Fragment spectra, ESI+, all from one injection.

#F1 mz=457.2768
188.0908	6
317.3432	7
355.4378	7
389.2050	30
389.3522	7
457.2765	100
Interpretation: The ion is C22H42NaO8+. Another ion of the same compound would help confirm this. tR 6.5 min.

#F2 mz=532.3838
57.0704	58	C4H9+ (*C(C)(C)C)
89.0597	100
121.0647	47	C8H9O+
133.0859	81
165.0907	29	C10H13O2+
177.1120	19
233.1899	30	C16H25O+ (*CCOc1ccc(C(C)(C)CC(C)(C)C)cc1)
277.2162	34	C18H29O2+ (*CCOCCOc1ccc(C(C)(C)CC(C)(C)C)cc1)
403.2321	21	C20H35O8+ (*c1ccc(OCCOCCOCCOCCOCCOCCOCCO)cc1)
515.3572	16	C28H51O8+ (NH3 lost)
Interpretation: [M+NH4]+ of C28H50O8, probably CC(C)(C)CC(C)(C)c1ccc(OCCOCCOCCOCCOCCOCCOCCO)cc1. Likely class: Benzene and substituted derivatives. tR 6.5 min.
Candidates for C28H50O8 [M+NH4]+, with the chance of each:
  CC(C)(C)CC(C)(C)c1ccc(OCCOCCOCCOCCOCCOCCOCCO)cc1, p=0.77
  not listed, p=0.23

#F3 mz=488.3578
57.0704	54	C4H9+ (*C(C)(C)C)
89.0597	100
121.0648	51	C8H9O+
133.0859	64
165.0908	41	C10H13O2+
177.1121	19
233.1900	22	C16H25O+ (*CCOc1ccc(C(C)(C)CC(C)(C)C)cc1)
277.2161	35
359.2067	52	C18H31O7+ (*c1ccc(OCCOCCOCCOCCOCCOCCO)cc1)
471.3322	19	C26H47O7+ (NH3 lost)
Interpretation: [M+NH4]+ of C26H46O7, probably CC(C)(C)CC(C)(C)c1ccc(OCCOCCOCCOCCOCCOCCO)cc1. Likely class: Benzene and substituted derivatives. tR 6.5 min.
Candidates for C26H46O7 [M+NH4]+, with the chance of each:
  CC(C)(C)CC(C)(C)c1ccc(OCCOCCOCCOCCOCCOCCO)cc1, p=0.78
  not listed, p=0.22

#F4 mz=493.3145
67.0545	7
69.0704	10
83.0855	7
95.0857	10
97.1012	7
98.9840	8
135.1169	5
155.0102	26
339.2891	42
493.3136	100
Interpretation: Low-mass fragments fit 135.1169 C10H15+, 97.1012 C7H13+, 95.0857 C7H11+, 83.0855 C6H11+, 69.0704 C5H9+, 67.0545 C5H7+. tR 6.5 min.

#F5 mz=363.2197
55.0184	11	C3H3O+
57.0704	51	C4H9+
71.0858	44	C5H11+
73.0286	100	C3H5O2+
85.1012	32	C6H13+
90.9767	6
99.1168	5	C7H15+
105.0004	88	C3H5O2S+
123.0108	4	C3H7O3S+
177.0214	19	C6H9O4S+
Interpretation: Best ion formula, uncertain: C18H35O5S+. tR 6.6 min.
Candidates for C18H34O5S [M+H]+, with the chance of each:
  CCCCCCCCCCCCOC(=O)CCS(=O)CCC(=O)O (in silico), p=0.17
  not listed, p=0.83

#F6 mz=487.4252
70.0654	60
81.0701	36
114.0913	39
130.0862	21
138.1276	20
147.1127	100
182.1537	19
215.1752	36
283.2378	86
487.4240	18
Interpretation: Candidate ion formulas, none certain: C31H55N2O2+ 0.68. Top candidate: [M+H]+ of C31H54N2O2. Assuming C31H55N2O2+: assigned ions: 283.2378 C16H31N2O2+, 215.1752 C11H23N2O2+, 182.1537 C11H20NO+, 147.1127 C6H15N2O2+, 138.1276 C9H16N+, 130.0862 C6H12NO2+, 114.0913 C6H12NO+, 81.0701 C6H9+, 70.0654 C4H8N+. tR 6.7 min.

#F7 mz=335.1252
81.0700	14	C6H9+
93.0699	12	C7H9+
95.0855	10	C7H11+
107.0857	9	C8H11+
109.0648	11	C7H9O+
133.1010	9	C10H13+
137.0960	38	C9H13O+
165.1273	100	C11H17O+
317.2480	33
335.1241	14	C19H20NaO4+ precursor
Interpretation: Best ion formula, uncertain: C19H20NaO4+. Another ion of the same compound would help confirm this. tR 6.7 min.

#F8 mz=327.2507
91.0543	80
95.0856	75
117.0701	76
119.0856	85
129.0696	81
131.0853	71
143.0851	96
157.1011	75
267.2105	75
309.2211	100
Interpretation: Low-mass fragments fit 119.0856 C9H11+, 117.0701 C9H9+, 95.0856 C7H11+, 91.0543 C7H7+. Often a marker: 91.0543 (benzyl or tropylium); isomers are possible. tR 6.8 min.

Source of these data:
Source given for the study: environmental samples
Acquired on: Q Exactive
Study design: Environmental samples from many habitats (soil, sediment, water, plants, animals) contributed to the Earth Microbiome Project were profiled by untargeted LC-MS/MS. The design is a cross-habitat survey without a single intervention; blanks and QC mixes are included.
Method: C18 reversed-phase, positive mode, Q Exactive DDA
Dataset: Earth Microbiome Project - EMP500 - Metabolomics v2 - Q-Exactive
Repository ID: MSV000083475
